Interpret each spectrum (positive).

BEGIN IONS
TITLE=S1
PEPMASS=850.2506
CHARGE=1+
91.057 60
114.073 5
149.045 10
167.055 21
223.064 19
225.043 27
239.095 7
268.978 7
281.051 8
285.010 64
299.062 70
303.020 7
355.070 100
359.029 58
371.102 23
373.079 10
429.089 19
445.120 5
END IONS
Likely siloxane background ion. Elutes at 721 s.

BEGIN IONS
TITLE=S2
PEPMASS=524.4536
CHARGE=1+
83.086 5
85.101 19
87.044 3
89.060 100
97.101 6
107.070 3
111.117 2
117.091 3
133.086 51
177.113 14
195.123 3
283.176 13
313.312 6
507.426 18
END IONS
Tentatively CCCCCCCCCCCCCCCCOCCOCCOCCOCCOCCOCCO or a related isomer (C28H58O7, [M+NH4]+). Class: Organooxygen compounds. Elutes at 713 s.
Chance of each structure for C28H58O7 [M+NH4]+: 57% CCCCCCCCCCCCCCCCOCCOCCOCCOCCOCCOCCO | 43% other

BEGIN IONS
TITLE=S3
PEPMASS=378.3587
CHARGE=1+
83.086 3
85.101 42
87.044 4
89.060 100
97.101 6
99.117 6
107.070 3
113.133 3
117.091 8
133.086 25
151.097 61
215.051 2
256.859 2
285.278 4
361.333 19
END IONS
Peaks explained: 151.097 C6H15O4+, 85.101 C6H13+. Tentatively 2-[2-(2-pentadecoxyethoxy)ethoxy]ethanol, CCCCCCCCCCCCCCCOCCOCCOCCO or a related isomer (C21H44O4, [M+NH4]+). Class: Organooxygen compounds. Elutes at 698 s.
Chance of each structure for C21H44O4 [M+NH4]+: 66% 2-[2-(2-pentadecoxyethoxy)ethoxy]ethanol, CCCCCCCCCCCCCCCOCCOCCOCCO | 34% other

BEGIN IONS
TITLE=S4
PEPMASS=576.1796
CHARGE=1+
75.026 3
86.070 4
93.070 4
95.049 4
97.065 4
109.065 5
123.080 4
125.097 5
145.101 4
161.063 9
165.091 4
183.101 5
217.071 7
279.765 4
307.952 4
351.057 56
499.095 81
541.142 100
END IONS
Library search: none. Formula: undetermined. Mass differences fit H2O + NH3 to 541.142. By mass alone: 109.065 C7H9O+. Elutes at 695 s.

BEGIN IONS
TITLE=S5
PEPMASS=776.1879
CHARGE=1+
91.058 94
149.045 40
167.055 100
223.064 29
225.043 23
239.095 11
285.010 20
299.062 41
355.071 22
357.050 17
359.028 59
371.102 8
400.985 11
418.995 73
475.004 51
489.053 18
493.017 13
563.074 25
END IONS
Likely siloxane background ion. Elutes at 719 s.

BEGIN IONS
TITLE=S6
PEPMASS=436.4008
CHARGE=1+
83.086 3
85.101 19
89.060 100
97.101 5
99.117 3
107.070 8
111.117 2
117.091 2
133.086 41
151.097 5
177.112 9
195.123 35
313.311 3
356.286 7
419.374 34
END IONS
Likely 2-[2-[2-(2-hexadecoxyethoxy)ethoxy]ethoxy]ethanol, CCCCCCCCCCCCCCCCOCCOCCOCCOCCO or a close isomer (C24H50O5, [M+NH4]+). Class: Organooxygen compounds. Elutes at 715 s.
Chance of each structure for C24H50O5 [M+NH4]+: 73% 2-[2-[2-(2-hexadecoxyethoxy)ethoxy]ethoxy]ethanol, CCCCCCCCCCCCCCCCOCCOCCOCCOCCO | 27% other

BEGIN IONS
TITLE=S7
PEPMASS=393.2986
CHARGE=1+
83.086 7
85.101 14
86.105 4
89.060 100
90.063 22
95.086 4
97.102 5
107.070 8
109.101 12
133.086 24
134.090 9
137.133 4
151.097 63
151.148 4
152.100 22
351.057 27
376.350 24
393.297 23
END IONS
Ion formula probably C22H42NaO4+. Elutes at 716 s.

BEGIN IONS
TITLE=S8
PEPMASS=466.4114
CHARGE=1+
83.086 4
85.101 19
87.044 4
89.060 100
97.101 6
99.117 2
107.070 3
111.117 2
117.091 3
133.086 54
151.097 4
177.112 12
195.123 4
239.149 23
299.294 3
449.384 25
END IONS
Assigned ions: 449.384 C25H53O6+, 239.149 C10H23O6+, 85.101 C6H13+. Tentatively CCCCCCCCCCCCCCCOCCOCCOCCOCCOCCO or a related isomer (C25H52O6, [M+NH4]+). Class: Organooxygen compounds. Elutes at 697 s.
Chance of each structure for C25H52O6 [M+NH4]+: 54% CCCCCCCCCCCCCCCOCCOCCOCCOCCOCCO | 46% other

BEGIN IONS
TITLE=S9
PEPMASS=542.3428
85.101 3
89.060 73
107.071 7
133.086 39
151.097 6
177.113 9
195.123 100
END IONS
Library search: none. Formula: undetermined. By mass alone: 107.071 C4H11O3+, 89.060 C4H9O2+. Possible markers: 89.060 (polyethylene glycol unit). Elutes at 708 s.

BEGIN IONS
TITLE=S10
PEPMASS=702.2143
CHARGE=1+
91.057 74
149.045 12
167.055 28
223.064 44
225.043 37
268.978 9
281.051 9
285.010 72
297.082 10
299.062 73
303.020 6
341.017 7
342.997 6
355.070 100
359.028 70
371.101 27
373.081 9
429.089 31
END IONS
Likely siloxane background ion. Elutes at 719 s.

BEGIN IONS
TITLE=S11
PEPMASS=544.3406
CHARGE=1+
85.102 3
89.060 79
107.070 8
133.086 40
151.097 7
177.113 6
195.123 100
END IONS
Ion formula probably C28H51NO7P+. The call may need more than this one scan. Elutes at 707 s.

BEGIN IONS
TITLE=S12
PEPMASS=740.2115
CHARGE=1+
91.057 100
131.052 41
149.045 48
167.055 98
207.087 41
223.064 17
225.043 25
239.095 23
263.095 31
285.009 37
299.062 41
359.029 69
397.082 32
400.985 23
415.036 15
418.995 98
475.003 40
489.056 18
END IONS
Likely siloxane background ion. Elutes at 725 s.

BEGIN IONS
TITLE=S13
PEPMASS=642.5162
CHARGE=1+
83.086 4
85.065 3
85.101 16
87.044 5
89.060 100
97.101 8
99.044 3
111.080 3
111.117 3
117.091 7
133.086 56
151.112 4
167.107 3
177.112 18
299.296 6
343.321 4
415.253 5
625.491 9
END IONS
Tentatively CCCCCCCCCCCCCCCOCCOCCOCCOCCOCCOCCOCCOCCOCCO or a related isomer (C33H68O10, [M+NH4]+). Class: Organooxygen compounds. Elutes at 694 s.
Chance of each structure for C33H68O10 [M+NH4]+: 50% CCCCCCCCCCCCCCCOCCOCCOCCOCCOCCOCCOCCOCCOCCO | 50% other

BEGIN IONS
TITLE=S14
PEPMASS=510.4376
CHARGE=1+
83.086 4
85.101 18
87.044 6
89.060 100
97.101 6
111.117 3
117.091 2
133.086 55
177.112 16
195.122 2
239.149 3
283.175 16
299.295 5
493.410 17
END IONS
Tentatively CCCCCCCCCCCCCCCOCCOCCOCCOCCOCCOCCO or a related isomer (C27H56O7, [M+NH4]+). Elutes at 696 s.
Chance of each structure for C27H56O7 [M+NH4]+: 50% CCCCCCCCCCCCCCCOCCOCCOCCOCCOCCOCCO | 50% other

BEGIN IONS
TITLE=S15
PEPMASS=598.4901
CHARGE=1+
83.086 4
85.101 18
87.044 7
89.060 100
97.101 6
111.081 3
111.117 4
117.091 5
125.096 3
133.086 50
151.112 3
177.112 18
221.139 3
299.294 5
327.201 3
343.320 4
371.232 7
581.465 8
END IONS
Peaks explained: 581.465 C31H65O9+, 97.101 C7H13+, 87.044 C4H7O2+, 85.101 C6H13+. Tentatively CCCCCCCCCCCCCCCOCCOCCOCCOCCOCCOCCOCCOCCO or a related isomer (C31H64O9, [M+NH4]+). Elutes at 694 s.
Chance of each structure for C31H64O9 [M+NH4]+: 68% CCCCCCCCCCCCCCCOCCOCCOCCOCCOCCOCCOCCOCCO | 32% other

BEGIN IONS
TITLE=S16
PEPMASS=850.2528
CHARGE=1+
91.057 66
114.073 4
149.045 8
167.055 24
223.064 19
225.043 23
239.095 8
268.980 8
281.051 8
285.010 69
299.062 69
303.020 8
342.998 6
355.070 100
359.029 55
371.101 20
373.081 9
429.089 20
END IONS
Likely siloxane background ion. Elutes at 699 s.

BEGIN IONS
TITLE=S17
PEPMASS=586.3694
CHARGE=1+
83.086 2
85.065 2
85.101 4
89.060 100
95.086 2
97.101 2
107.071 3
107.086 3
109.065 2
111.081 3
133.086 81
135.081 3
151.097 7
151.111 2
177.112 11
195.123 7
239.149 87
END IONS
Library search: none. Formula candidates: C29H52N3O9+, score 0.18. By mass alone: 151.097 C6H15O4+, 89.060 C4H9O2+. Possible markers: 89.060 (polyethylene glycol unit). Elutes at 708 s.

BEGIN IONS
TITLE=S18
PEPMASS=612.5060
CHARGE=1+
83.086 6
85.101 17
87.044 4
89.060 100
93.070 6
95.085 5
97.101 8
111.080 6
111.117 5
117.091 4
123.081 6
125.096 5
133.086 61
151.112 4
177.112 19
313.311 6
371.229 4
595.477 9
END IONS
Tentatively CCCCCCCCCCCCCCCCOCCOCCOCCOCCOCCOCCOCCOCCO or a related isomer (C32H66O9, [M+NH4]+). Class: Organooxygen compounds. Elutes at 712 s.
Chance of each structure for C32H66O9 [M+NH4]+: 52% CCCCCCCCCCCCCCCCOCCOCCOCCOCCOCCOCCOCCOCCO | 48% other

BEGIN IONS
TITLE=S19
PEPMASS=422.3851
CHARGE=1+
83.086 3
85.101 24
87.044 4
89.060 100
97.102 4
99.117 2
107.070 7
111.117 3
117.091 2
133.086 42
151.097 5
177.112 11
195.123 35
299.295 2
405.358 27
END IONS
Tentatively 2-[2-[2-(2-pentadecoxyethoxy)ethoxy]ethoxy]ethanol, CCCCCCCCCCCCCCCOCCOCCOCCOCCO or a related isomer (C23H48O5, [M+NH4]+). Class: Organooxygen compounds. Elutes at 697 s.
Chance of each structure for C23H48O5 [M+NH4]+: 52% 2-[2-[2-(2-pentadecoxyethoxy)ethoxy]ethoxy]ethanol, CCCCCCCCCCCCCCCOCCOCCOCCOCCO | 48% other

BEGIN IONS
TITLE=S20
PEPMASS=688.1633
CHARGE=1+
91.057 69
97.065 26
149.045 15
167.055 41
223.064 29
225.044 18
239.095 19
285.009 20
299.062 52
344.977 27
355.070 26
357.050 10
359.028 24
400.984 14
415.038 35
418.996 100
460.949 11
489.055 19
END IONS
Likely siloxane background ion. Elutes at 716 s.

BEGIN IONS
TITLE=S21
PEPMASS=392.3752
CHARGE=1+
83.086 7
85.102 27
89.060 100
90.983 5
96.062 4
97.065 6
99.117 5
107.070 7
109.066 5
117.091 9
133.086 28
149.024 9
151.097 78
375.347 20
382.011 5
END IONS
Likely 2-[2-(2-hexadecoxyethoxy)ethoxy]ethanol, CCCCCCCCCCCCCCCCOCCOCCOCCO or a close isomer (C22H46O4, [M+NH4]+). Class: Organooxygen compounds. Elutes at 717 s.
Chance of each structure for C22H46O4 [M+NH4]+: 71% 2-[2-(2-hexadecoxyethoxy)ethoxy]ethanol, CCCCCCCCCCCCCCCCOCCOCCOCCO | 29% other

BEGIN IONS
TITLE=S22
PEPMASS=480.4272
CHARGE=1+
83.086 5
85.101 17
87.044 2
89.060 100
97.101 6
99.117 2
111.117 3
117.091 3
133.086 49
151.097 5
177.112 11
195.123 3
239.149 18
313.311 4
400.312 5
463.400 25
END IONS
Peaks explained: 463.400 C26H55O6+, 239.149 C10H23O6+, 97.101 C7H13+, 85.101 C6H13+. Tentatively 2-[2-[2-[2-(2-hexadecoxyethoxy)ethoxy]ethoxy]ethoxy]ethanol, CCCCCCCCCCCCCCCCOCCOCCOCCOCCOCCO or a related isomer (C26H54O6, [M+NH4]+). Elutes at 714 s.
Chance of each structure for C26H54O6 [M+NH4]+: 69% 2-[2-[2-[2-(2-hexadecoxyethoxy)ethoxy]ethoxy]ethoxy]ethanol, CCCCCCCCCCCCCCCCOCCOCCOCCOCCOCCO | 31% other

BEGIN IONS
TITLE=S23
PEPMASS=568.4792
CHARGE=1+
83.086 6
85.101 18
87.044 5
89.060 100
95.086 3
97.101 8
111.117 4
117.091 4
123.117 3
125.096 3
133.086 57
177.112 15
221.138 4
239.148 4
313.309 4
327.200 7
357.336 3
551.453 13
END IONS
Main product ions: 551.453 C30H63O8+, 85.101 C6H13+. Tentatively CCCCCCCCCCCCCCCCOCCOCCOCCOCCOCCOCCOCCO or a related isomer (C30H62O8, [M+NH4]+). Class: Organooxygen compounds. Elutes at 713 s.
Chance of each structure for C30H62O8 [M+NH4]+: 69% CCCCCCCCCCCCCCCCOCCOCCOCCOCCOCCOCCOCCO | 31% other

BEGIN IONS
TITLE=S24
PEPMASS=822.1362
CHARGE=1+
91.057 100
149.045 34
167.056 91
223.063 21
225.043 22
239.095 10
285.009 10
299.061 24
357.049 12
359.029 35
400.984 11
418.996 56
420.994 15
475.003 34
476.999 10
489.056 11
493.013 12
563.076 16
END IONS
Likely siloxane background ion. Elutes at 724 s.

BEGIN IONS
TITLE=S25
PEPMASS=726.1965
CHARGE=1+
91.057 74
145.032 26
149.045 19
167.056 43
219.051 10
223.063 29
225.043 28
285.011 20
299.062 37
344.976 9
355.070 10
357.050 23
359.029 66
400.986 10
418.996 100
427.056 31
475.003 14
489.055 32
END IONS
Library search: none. Formula: undetermined. Elutes at 713 s.

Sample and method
Source given for the study: environmental samples
MS platform: Q Exactive
Study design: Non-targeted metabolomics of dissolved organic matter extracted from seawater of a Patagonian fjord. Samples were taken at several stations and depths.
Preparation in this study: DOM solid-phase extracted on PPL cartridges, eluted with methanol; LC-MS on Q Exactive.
This injection: setting: water depth 900 m; material: seawater dissolved organic matter (PPL extract); extract: PPL solid-phase extraction, methanol
Data set: DOM - Patagonia Fjord
MassIVE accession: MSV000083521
